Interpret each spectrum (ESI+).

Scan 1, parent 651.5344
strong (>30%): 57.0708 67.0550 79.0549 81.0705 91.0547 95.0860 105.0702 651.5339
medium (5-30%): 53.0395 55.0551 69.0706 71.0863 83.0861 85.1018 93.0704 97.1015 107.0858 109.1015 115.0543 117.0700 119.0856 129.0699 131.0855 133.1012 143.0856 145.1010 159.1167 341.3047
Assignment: Best ion formula, uncertain: C43H71O4+. It comes off at 407 s. Collision energy 40.
Fragment ions: 53.0395 = C4H5+; 55.0551 = C4H7+; 57.0708 = C4H9+; 67.0550 = C5H7+; 69.0706 = C5H9+; 71.0863 = C5H11+; 79.0549 = C6H7+; 81.0705 = C6H9+; 83.0861 = C6H11+; 85.1018 = C6H13+; 91.0547 = C7H7+; 93.0704 = C7H9+; 95.0860 = C7H11+; 97.1015 = C7H13+; 105.0702 = C8H9+; 107.0858 = C8H11+; 109.1015 = C8H13+; 115.0543 = C9H7+; 117.0700 = C9H9+; 119.0856 = C9H11+; 129.0699 = C10H9+; 131.0855 = C10H11+; 133.1012 = C10H13+; 143.0856 = C11H11+; 145.1010 = C11H13+; 159.1167 = C12H15+; 341.3047 = C21H41O3+; 651.5339 = precursor

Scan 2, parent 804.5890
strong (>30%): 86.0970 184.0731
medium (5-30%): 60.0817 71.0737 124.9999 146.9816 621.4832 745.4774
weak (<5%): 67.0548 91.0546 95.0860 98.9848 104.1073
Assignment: Best ion formula, uncertain: C47H83NO7P+. It comes off at 407 s. Collision energy 40.
Fragment ions: 60.0817 = C3H10N+; 86.0970 = C5H12N+; 98.9848 = H4O4P+; 124.9999 = C2H6O4P+

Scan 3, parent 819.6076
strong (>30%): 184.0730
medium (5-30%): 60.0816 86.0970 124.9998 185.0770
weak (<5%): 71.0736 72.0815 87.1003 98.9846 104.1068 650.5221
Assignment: Probably PC O-40:7, C48H84NO7P, as [M+H]+. The selected precursor is its M+1 isotope peak. It comes off at 407 s. Collision energy 40.

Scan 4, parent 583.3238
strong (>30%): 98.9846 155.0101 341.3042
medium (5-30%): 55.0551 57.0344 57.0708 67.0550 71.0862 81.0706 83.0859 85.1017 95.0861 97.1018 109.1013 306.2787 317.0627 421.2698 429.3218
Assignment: Probably LPI 18:0, C27H53O12P, as [M+H-H2O]+. It comes off at 407 s. Collision energy 40.
Fragment ions: 55.0551 = C4H7+; 57.0344 = C3H5O+; 57.0708 = C4H9+; 67.0550 = C5H7+; 71.0862 = C5H11+; 81.0706 = C6H9+; 83.0859 = C6H11+; 85.1017 = C6H13+; 95.0861 = C7H11+; 97.1018 = C7H13+; 98.9846 = H4O4P+; 109.1013 = C8H13+; 155.0101 = C3H8O5P+; 341.3042 = C21H41O3+; 429.3218 = C24H45O6+

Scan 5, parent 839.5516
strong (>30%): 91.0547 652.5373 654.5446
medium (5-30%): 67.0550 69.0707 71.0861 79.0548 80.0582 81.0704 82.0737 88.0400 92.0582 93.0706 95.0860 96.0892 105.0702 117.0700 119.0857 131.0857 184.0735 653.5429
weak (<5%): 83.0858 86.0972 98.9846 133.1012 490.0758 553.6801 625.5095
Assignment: Composition C48H81NaO8P+; not identified further. This ion alone may not settle the call. It comes off at 407 s. Collision energy 40.
Fragment ions: 67.0550 = C5H7+; 69.0707 = C5H9+; 71.0861 = C5H11+; 79.0548 = C6H7+; 81.0704 = C6H9+; 83.0858 = C6H11+; 91.0547 = C7H7+; 93.0706 = C7H9+; 95.0860 = C7H11+; 105.0702 = C8H9+; 117.0700 = C9H9+; 119.0857 = C9H11+; 131.0857 = C10H11+; 133.1012 = C10H13+

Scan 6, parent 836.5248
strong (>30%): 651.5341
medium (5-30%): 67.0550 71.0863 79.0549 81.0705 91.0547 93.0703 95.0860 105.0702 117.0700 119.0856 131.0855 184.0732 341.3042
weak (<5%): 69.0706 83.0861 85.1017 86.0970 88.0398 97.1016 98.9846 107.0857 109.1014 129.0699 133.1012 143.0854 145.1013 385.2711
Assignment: Low-mass fragments fit 131.0855 C10H11+, 119.0856 C9H11+, 117.0700 C9H9+, 105.0702 C8H9+, 95.0860 C7H11+, 93.0703 C7H9+, 91.0547 C7H7+, 81.0705 C6H9+, 79.0549 C6H7+, 71.0863 C5H11+, 67.0550 C5H7+. The spectrum may be mixed. It comes off at 408 s. Collision energy 40.

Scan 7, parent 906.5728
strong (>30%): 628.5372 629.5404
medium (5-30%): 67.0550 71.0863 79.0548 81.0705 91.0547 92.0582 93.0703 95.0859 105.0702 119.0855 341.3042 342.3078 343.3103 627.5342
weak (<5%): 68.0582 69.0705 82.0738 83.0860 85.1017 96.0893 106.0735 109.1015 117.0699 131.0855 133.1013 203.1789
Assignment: Low-mass fragments fit 119.0855 C9H11+, 105.0702 C8H9+, 95.0859 C7H11+, 93.0703 C7H9+, 91.0547 C7H7+, 81.0705 C6H9+, 79.0548 C6H7+, 71.0863 C5H11+, 67.0550 C5H7+. The spectrum may be mixed. It comes off at 409 s. Collision energy 40.

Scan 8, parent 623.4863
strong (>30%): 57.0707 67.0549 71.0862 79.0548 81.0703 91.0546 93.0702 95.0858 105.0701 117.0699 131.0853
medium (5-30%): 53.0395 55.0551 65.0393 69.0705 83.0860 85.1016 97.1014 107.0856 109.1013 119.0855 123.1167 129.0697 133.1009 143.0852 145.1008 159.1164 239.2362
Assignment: Low-mass fragments fit 145.1008 C11H13+, 143.0852 C11H11+, 133.1009 C10H13+, 131.0853 C10H11+, 129.0697 C10H9+, 123.1167 C9H15+, 119.0855 C9H11+, 117.0699 C9H9+, 109.1013 C8H13+, 107.0856 C8H11+, 105.0701 C8H9+, 97.1014 C7H13+, 95.0858 C7H11+, 93.0702 C7H9+, 91.0546 C7H7+, 85.1016 C6H13+, 83.0860 C6H11+, 81.0703 C6H9+, 79.0548 C6H7+, 71.0862 C5H11+, 69.0705 C5H9+, 67.0549 C5H7+, 65.0393 C5H5+, 57.0707 C4H9+, 55.0551 C4H7+, 53.0395 C4H5+. The spectrum may be mixed. It comes off at 409 s. Collision energy 40.

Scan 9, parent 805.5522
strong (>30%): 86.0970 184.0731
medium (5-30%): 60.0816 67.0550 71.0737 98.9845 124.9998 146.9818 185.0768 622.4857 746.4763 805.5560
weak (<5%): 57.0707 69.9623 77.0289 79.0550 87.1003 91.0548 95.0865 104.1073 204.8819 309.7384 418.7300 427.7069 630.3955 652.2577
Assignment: Probably PC 38:7, C46H78NO8P, as [M+H]+. The selected precursor is its M+1 isotope peak. It comes off at 409 s. Collision energy 40.

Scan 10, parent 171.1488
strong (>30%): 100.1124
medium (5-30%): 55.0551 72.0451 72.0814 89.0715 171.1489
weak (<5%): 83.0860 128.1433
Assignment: Likely formula C9H18N2O ([M+H]+, ion C9H19N2O+). It comes off at 409 s. Collision energy 40.
Fragment ions: 55.0551 = C4H7+; 72.0451 = C3H6NO+ (loss of C6H13N); 72.0814 = C4H10N+ (loss of C5H9NO); 83.0860 = C6H11+ (loss of C3H8N2O); 89.0715 = C3H9N2O+ (loss of C6H10); 100.1124 = C6H14N+ (loss of C3H5NO); 128.1433 = C8H18N+ (loss of HNCO); 171.1489 = precursor

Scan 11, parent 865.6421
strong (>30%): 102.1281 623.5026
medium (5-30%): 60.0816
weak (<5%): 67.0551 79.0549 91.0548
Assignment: Low-mass fragments fit 102.1281 C6H16N+, 60.0816 C3H10N+. It comes off at 411 s. Collision energy 40.

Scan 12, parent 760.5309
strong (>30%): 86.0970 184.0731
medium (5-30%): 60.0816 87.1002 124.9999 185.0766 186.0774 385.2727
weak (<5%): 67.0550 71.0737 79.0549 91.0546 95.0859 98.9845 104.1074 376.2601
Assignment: Low-mass fragments fit 86.0970 C5H12N+, 60.0816 C3H10N+. The spectrum may be mixed. It comes off at 411 s. Collision energy 40.

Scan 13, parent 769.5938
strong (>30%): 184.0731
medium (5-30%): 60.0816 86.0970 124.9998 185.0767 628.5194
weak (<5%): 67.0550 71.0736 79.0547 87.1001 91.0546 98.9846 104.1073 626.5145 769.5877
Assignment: Probably PC O-36:4, C44H82NO7P, as [M+H]+. The selected precursor is its M+1 isotope peak. The spectrum may be mixed. It comes off at 411 s. Collision energy 40.

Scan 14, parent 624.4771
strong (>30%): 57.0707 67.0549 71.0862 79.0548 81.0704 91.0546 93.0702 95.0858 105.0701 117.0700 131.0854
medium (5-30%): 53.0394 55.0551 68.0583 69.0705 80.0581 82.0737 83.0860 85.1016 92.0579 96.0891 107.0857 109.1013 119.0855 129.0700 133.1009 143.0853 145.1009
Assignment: Low-mass fragments fit 145.1009 C11H13+, 143.0853 C11H11+, 133.1009 C10H13+, 131.0854 C10H11+, 129.0700 C10H9+, 119.0855 C9H11+, 117.0700 C9H9+, 109.1013 C8H13+, 107.0857 C8H11+, 105.0701 C8H9+, 95.0858 C7H11+, 93.0702 C7H9+, 91.0546 C7H7+, 85.1016 C6H13+, 83.0860 C6H11+, 81.0704 C6H9+, 79.0548 C6H7+, 71.0862 C5H11+, 69.0705 C5H9+, 67.0549 C5H7+, 57.0707 C4H9+, 55.0551 C4H7+, 53.0394 C4H5+. Tentative formulas, best first: C43H62NO2+, score 0.36. The spectrum may be mixed. It comes off at 411 s. Collision energy 40.

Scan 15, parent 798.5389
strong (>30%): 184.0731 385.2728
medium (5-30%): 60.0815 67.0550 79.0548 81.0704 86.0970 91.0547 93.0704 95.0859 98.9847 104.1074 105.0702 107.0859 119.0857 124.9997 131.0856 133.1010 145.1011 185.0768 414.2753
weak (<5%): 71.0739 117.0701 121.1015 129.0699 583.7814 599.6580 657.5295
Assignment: Low-mass fragments fit 145.1011 C11H13+, 133.1010 C10H13+, 131.0856 C10H11+, 119.0857 C9H11+, 107.0859 C8H11+, 105.0702 C8H9+, 104.1074 C5H14NO+, 95.0859 C7H11+, 93.0704 C7H9+, 91.0547 C7H7+, 86.0970 C5H12N+, 81.0704 C6H9+, 79.0548 C6H7+, 67.0550 C5H7+, 60.0815 C3H10N+. It comes off at 411 s. Collision energy 40.

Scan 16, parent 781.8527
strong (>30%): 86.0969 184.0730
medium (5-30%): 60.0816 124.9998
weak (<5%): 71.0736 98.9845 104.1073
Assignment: Low-mass fragments fit 86.0969 C5H12N+, 60.0816 C3H10N+. It comes off at 412 s. Collision energy 40.

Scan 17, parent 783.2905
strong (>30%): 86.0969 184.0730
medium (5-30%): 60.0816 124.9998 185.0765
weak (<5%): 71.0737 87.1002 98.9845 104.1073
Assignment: Low-mass fragments fit 86.0969 C5H12N+, 60.0816 C3H10N+. The spectrum may be mixed. It comes off at 412 s. Collision energy 40.

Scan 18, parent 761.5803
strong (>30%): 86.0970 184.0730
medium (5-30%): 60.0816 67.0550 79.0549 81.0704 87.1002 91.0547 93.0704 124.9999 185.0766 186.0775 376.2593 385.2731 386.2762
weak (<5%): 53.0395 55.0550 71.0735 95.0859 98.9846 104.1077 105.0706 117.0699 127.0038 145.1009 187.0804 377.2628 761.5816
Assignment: Best ion formula, uncertain: C41H82N2O8P+. This ion alone may not settle the call. It comes off at 412 s. Collision energy 40.
Fragment ions: 60.0816 = C3H10N+; 67.0550 = C5H7+; 79.0549 = C6H7+; 81.0704 = C6H9+; 86.0970 = C5H12N+; 91.0547 = C7H7+; 93.0704 = C7H9+; 98.9846 = H4O4P+; 105.0706 = C8H9+; 124.9999 = C2H6O4P+; 761.5816 = precursor

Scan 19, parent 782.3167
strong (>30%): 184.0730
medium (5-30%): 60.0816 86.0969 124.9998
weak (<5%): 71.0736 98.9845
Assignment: Low-mass fragments fit 86.0969 C5H12N+, 60.0816 C3H10N+. The spectrum may be mixed. It comes off at 413 s. Collision energy 40.

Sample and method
Organism: Mus musculus
Mass spectrometer: Thermo Q Exactive Plus Orbitrap
Material: heart
Method: positive ion mode, reversed phase C18
Genotype: Fgf21 floxed control (wild type)
Treatment: transverse aortic constriction
Time: 2 weeks post-surgery
Dataset: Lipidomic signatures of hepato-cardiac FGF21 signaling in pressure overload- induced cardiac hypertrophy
